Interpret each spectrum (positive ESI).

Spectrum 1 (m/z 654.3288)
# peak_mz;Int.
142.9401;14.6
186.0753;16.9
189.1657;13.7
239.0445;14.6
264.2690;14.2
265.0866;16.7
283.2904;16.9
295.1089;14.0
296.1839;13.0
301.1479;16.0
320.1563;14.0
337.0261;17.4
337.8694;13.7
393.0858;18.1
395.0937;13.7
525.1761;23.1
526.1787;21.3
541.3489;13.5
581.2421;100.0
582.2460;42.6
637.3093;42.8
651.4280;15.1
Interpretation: Tentative composition C23H49N7NaO13+. Another ion of the same compound would help confirm this. Retention 520 s.
Peak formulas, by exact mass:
- m/z 264.2690 C18H34N+
- m/z 395.0937 C11H20N2NaO12+
- m/z 525.1761 C15H30N6NaO13+
- m/z 581.2421 C19H38N6NaO13+ loss of C4H11N

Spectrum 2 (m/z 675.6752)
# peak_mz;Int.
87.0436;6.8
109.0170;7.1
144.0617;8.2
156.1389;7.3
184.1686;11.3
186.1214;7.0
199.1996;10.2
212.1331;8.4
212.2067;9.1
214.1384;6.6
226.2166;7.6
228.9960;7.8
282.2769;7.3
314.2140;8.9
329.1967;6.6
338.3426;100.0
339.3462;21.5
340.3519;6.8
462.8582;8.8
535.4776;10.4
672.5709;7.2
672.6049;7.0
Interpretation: The ion at 338.3426 would be the monomer if this is a proton-bound dimer. Tentative formulas, best first: C44H87N2O2+ 0.25. Low-mass fragments fit 87.0436 C4H7O2+. Retention 565 s.

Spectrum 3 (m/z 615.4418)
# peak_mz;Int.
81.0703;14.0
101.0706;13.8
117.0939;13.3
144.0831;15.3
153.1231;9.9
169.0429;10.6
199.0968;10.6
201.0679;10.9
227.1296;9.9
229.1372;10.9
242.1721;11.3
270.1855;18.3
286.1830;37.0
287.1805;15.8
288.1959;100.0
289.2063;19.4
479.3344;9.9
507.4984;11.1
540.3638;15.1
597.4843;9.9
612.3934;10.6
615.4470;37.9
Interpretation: Low-mass fragments fit 101.0706 C4H9N2O+, 81.0703 C6H9+. Retention 576 s.

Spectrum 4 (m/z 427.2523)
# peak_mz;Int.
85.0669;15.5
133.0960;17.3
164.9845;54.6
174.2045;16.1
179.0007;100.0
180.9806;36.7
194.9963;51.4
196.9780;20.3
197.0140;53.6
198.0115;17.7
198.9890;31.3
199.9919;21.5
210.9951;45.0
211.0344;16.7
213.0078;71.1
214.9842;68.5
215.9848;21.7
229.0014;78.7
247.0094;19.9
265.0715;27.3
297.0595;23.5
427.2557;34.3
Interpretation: Low-mass fragments fit 133.0960 C5H13N2O2+. Retention 590 s.

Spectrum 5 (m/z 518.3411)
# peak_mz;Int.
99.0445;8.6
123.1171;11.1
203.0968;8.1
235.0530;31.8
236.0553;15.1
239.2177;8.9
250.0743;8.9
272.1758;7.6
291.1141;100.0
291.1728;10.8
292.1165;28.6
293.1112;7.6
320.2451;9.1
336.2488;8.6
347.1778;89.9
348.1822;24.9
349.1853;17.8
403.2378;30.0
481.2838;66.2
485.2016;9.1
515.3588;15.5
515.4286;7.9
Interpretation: Likely formula C30H45O4P ([M+NH4]+, ion C30H49NO4P+). This scan alone may not settle the call. Retention 594 s.
Structure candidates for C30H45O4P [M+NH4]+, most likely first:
- CC(=O)OP(Oc1ccc(C(C)(C)C)cc1C(C)(C)C)Oc1ccc(C(C)(C)C)cc1C(C)(C)C (in silico), p=14%
- other, p=86%
Peak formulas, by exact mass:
- m/z 123.1171 C9H15+
- m/z 291.1141 C16H20O3P+
- m/z 291.1728 C14H28O4P+
- m/z 347.1778 C20H28O3P+
- m/z 403.2378 C24H36O3P+

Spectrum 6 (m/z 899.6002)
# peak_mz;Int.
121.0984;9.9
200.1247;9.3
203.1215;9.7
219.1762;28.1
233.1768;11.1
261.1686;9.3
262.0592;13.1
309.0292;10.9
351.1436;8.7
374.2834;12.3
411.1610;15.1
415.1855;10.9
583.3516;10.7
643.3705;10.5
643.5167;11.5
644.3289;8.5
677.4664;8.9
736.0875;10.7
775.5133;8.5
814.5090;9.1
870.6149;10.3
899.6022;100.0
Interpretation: Tentative composition C56H83O9+. Another ion of the same compound would help confirm this. Retention 607 s.

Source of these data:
Organism listed for the study: Homo sapiens
Acquired on: maXis
Preparation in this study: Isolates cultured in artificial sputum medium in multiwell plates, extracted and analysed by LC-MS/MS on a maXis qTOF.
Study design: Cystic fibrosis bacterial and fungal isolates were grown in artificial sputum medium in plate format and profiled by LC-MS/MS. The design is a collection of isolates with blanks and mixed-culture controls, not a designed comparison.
Material: culture
Medium: artificial sputum medium
Data set: CF Strains ASM Media
